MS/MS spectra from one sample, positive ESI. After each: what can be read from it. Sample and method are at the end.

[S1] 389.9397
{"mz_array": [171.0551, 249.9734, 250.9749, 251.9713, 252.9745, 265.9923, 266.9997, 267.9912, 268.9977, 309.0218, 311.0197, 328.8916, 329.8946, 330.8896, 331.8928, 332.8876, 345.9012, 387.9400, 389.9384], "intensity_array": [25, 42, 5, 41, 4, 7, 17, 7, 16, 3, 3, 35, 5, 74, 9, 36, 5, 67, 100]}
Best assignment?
Reads as inorganic or metal-containing ion. Observed at 4.6 min.

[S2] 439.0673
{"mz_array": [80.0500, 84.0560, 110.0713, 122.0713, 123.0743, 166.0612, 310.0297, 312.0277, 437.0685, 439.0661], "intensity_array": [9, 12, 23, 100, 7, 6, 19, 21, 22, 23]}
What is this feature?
Small ions: 110.0713 C5H8N3+, 80.0500 C5H6N+. Possible markers: 110.0713 (histidine immonium). Observed at 3.5 min.

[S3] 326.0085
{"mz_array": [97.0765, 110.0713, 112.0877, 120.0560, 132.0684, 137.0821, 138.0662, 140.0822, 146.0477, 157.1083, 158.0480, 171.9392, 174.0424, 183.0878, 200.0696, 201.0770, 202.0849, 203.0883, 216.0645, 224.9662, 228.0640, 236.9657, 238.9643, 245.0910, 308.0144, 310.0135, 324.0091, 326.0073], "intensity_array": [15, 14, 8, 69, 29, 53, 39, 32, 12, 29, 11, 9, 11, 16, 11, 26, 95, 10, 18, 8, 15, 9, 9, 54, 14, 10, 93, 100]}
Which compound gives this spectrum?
Small ions: 97.0765 C5H9N2+. Observed at 4.4 min.

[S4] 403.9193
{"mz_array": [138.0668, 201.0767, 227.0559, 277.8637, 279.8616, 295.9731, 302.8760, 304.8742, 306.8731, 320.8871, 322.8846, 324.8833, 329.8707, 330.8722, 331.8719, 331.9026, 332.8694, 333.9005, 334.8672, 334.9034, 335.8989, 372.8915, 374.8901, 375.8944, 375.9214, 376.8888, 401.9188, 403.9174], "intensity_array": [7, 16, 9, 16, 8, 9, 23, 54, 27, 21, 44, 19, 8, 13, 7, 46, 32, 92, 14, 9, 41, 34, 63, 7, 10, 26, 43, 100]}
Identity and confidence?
Reads as inorganic or metal-containing ion. Observed at 4.6 min.

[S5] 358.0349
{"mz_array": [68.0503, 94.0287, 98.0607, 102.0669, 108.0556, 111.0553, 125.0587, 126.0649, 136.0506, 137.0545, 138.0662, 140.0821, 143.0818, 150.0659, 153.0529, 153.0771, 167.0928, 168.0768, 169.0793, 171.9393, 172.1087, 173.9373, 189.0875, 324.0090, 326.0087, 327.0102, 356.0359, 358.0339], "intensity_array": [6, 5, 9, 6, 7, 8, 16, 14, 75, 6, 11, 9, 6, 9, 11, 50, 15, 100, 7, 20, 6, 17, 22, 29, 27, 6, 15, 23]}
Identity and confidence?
Neutral losses: CH4O to 326.0087. Small ions: 138.0662 C6H8N3O+, 111.0553 C5H7N2O+, 98.0607 C5H8NO+. Observed at 5.0 min.

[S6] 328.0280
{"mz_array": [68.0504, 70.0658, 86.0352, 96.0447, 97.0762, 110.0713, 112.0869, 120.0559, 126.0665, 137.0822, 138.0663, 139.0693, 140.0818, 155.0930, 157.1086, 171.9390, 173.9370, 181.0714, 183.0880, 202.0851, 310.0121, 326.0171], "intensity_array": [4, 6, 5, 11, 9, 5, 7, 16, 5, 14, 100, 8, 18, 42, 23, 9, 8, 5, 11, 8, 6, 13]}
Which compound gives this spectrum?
Small ions: 112.0869 C5H10N3+, 97.0762 C5H9N2+, 96.0447 C5H6NO+. Observed at 4.6 min.

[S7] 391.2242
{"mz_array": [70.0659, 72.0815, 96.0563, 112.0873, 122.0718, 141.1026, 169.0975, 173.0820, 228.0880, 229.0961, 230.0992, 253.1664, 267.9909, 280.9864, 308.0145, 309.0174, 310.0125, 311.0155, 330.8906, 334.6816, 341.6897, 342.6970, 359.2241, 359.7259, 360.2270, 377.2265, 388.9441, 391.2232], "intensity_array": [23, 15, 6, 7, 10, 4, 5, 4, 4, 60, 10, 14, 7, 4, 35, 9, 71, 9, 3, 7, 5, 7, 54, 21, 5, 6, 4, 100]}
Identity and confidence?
Small ions: 141.1026 C7H13N2O+, 72.0815 C4H10N+, 70.0659 C4H8N+. Possible markers: 70.0659 (proline immonium). Observed at 5.1 min.

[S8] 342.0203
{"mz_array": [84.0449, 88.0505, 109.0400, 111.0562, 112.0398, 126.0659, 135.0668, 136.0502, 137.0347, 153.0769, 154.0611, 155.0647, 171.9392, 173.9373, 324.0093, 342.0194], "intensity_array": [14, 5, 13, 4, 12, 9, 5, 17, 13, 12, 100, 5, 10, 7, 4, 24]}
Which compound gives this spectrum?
Fragment formulas: 154.0611 C6H8N3O2+, 137.0347 C6H5N2O2+, 136.0502 C6H6N3O+, 84.0449 C4H6NO+. [M+H]+ of C11H12BrN5O3; best candidate, uncertain: Mukanadin A, NC1=NC(=CC(O)CNC(=O)c2cc(Br)c[nH]2)C(=O)N1. Observed at 3.2 min.
Ranked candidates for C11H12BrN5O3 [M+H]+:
  Mukanadin A, NC1=NC(=CC(O)CNC(=O)c2cc(Br)c[nH]2)C(=O)N1 (0.58)
  not listed (0.42)

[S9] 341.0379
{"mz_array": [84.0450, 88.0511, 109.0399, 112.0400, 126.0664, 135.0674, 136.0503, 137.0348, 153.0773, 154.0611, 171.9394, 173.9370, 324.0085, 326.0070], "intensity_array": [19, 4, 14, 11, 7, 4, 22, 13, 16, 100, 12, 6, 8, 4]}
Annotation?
Formula candidates: C12H13N4O4S2+ 0.67. Top candidate: [M+H]+ of C12H12N4O4S2. If C12H13N4O4S2+: main product ions: 154.0611 C6H8N3O2+, 153.0773 C6H9N4O+, 137.0348 C6H5N2O2+, 136.0503 C6H6N3O+, 109.0399 C5H5N2O+, 84.0450 C4H6NO+. Observed at 3.2 min.

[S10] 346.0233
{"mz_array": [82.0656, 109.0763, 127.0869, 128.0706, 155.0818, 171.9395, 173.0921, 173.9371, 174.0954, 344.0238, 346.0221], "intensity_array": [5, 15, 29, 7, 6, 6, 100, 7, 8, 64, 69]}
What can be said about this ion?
Small ions: 127.0869 C6H11N2O+, 109.0763 C6H9N2+. Observed at 5.0 min.

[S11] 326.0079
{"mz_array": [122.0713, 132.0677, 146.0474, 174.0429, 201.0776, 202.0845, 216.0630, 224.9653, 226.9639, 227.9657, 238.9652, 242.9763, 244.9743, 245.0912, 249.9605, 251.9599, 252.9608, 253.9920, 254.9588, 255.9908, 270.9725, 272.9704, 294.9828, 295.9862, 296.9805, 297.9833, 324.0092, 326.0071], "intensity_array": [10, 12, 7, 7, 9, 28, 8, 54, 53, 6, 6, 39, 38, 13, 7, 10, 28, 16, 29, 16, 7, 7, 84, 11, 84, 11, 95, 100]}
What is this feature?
Reads as inorganic or metal-containing ion. Observed at 3.2 min.

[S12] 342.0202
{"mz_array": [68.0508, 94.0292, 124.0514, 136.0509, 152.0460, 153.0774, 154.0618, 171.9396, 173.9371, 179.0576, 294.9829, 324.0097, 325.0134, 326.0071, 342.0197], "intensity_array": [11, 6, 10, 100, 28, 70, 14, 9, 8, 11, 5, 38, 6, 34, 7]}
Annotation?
Main product ions: 324.0097 C11H11BrN5O2+, 154.0618 C6H8N3O2+, 153.0774 C6H9N4O+, 152.0460 C6H6N3O2+, 136.0509 C6H6N3O+, 124.0514 C5H6N3O+. [M+H]+ of C11H12BrN5O3; best candidate, uncertain: Mukanadin A, NC1=NC(=CC(O)CNC(=O)c2cc(Br)c[nH]2)C(=O)N1. Observed at 3.8 min.
Ranked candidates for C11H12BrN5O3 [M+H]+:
  Mukanadin A, NC1=NC(=CC(O)CNC(=O)c2cc(Br)c[nH]2)C(=O)N1 (0.59)
  NC(=O)CC(c1cnc(N)[nH]1)n1cc(Br)cc1C(=O)O (0.06)
  not listed (0.35)

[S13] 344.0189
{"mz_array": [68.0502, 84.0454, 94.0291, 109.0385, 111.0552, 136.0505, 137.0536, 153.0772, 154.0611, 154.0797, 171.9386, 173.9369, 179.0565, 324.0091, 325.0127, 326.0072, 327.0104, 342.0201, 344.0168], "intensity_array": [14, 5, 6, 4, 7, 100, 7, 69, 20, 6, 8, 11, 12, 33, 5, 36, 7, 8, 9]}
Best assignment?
Neutral losses: H2O to 326.0072. Small ions: 154.0611 C6H8N3O2+, 111.0552 C5H7N2O+, 68.0502 C4H6N+. Observed at 3.7 min.

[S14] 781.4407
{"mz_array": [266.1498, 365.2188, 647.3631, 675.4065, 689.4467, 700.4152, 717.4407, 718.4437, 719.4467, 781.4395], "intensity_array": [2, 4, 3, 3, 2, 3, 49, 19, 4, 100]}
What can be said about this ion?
[M+H]+ of C35H60N10O8S; a weak lead is Hymenamide F, CC(C)CC1NC(=O)C(CC[S+](C)[O-])NC(=O)C(C(C)C)NC(=O)C(C)NC(=O)C2CCCN2C(=O)C2CCCN2C(=O)C(CCCNC(=N)N)NC1=O or something close to it. Observed at 5.1 min.
Ranked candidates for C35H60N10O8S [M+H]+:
  Hymenamide F, CC(C)CC1NC(=O)C(CC[S+](C)[O-])NC(=O)C(C(C)C)NC(=O)C(C)NC(=O)C2CCCN2C(=O)C2CCCN2C(=O)C(CCCNC(=N)N)NC1=O (0.23)
  not listed (0.77)

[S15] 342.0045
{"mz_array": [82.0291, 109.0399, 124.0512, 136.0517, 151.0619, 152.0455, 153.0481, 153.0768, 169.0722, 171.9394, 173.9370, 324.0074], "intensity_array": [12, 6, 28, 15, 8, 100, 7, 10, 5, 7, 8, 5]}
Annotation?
Small ions: 109.0399 C5H5N2O+, 82.0291 C4H4NO+. Observed at 4.0 min.

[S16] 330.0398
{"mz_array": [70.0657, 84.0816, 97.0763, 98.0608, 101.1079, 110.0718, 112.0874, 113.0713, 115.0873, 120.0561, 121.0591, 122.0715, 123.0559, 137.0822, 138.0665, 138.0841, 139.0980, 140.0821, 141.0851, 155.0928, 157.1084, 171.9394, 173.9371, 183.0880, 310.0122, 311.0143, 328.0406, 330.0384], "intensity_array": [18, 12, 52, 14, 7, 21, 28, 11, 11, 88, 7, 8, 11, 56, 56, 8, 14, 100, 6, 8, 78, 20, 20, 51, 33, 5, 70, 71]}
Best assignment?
Small ions: 98.0608 C5H8NO+, 97.0763 C5H9N2+, 70.0657 C4H8N+. Possible markers: 70.0657 (proline immonium). Observed at 4.5 min.

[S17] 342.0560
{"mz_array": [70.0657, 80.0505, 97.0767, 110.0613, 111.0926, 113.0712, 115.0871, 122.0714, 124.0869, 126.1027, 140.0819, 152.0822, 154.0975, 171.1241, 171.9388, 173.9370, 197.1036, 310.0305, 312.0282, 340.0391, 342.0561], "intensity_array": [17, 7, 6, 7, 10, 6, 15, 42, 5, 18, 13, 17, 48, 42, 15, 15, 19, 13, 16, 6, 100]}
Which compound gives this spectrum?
Fragments: 197.1036 C8H13N4O2+, 171.1241 C7H15N4O+, 154.0975 C7H12N3O+, 152.0822 C7H10N3O+, 126.1027 C6H12N3+, 122.0714 C6H8N3+. Ion C12H17BrN5O2+, likely [M+H]+ of C12H16BrN5O2; structure open. Observed at 4.9 min.
Ranked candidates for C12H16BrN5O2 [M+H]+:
  CN1C(=N)NC(=O)C1CCCNC(=O)c1cc(Br)c[nH]1 (in silico) (0.16)
  not listed (0.84)

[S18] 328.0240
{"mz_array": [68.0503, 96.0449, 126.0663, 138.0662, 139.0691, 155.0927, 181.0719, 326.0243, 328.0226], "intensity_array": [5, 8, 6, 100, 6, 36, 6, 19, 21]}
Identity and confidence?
Small ions: 96.0449 C5H6NO+. Observed at 4.7 min.

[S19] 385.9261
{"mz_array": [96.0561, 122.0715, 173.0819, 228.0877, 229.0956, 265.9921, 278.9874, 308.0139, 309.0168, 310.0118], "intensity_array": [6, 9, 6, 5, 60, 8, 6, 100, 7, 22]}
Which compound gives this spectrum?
Assigned ions: 278.9874 C10H8BrN4O+, 265.9921 C10H9BrN3O+, 173.0819 C9H9N4+, 122.0715 C6H8N3+. Ion C11H10Br2N5O+, likely [M+H]+ of C11H9Br2N5O; structure open. Much of the strong signal is not assigned to this ion. Observed at 5.0 min.

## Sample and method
Organism or sample type: Axinella (sponge)
Extract: dichloromethane-methanol (1:1)
Setting: Solomon Islands
Method: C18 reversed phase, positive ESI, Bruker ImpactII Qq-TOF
Material: frozen sponge tissue
Project: Mass spec data for marine sponges of disparate phylogeny
Tags: Marine sponge, Natural products
